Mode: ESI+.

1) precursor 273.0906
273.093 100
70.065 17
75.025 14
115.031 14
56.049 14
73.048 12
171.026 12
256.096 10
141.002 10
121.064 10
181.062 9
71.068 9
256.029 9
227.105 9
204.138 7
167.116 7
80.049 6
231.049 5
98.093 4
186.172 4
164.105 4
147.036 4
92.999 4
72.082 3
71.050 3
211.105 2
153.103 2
Small ions: 153.103 C8H13N2O+, 80.049 C5H6N+, 71.050 C4H7O+, 70.065 C4H8N+, 56.049 C3H6N+. No confident formula. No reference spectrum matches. Retention time: 122 s.

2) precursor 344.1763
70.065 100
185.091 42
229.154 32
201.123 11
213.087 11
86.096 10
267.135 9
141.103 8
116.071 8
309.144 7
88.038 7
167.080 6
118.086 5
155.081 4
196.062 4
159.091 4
Small ions: 141.103 C7H13N2O+, 118.086 C5H12NO2+, 116.071 C5H10NO2+, 86.096 C5H12N+, 70.065 C4H8N+. No confident formula. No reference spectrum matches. Retention time: 125 s.

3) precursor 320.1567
70.065 100 C4H8N+
113.071 37 C5H9N2O+
155.081 35 C7H11N2O2+
127.086 34 C6H11N2O+
263.138 14 C14H19N2O3+
161.075 13
120.081 13 C8H10N+
120.058 8
177.100 7
189.069 6 C15H9+
103.021 6
116.068 5
217.096 5 C12H13N2O2+
128.088 5
104.052 5
159.092 5 C10H11N2+
189.123 5 C8H17N2O3+
86.096 4 C5H12N+
188.069 4
Tentatively Gly-Phe-Pro, NCC(=O)NC(Cc1ccccc1)C(=O)N1CCCC1C(=O)O or a related isomer (C16H21N3O4, [M+H]+). Retention time: 151 s.
Chance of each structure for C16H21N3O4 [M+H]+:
  Gly-Phe-Pro, NCC(=O)NC(Cc1ccccc1)C(=O)N1CCCC1C(=O)O 0.34
  Gly-Pro-Phe, NCC(=O)N1CCCC1C(=O)NC(Cc1ccccc1)C(=O)O 0.15
  something else 0.51

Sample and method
Source: Penicillium atrosanguineum
Mass spectrometer: 6545 Q-TOF LC/MS
Study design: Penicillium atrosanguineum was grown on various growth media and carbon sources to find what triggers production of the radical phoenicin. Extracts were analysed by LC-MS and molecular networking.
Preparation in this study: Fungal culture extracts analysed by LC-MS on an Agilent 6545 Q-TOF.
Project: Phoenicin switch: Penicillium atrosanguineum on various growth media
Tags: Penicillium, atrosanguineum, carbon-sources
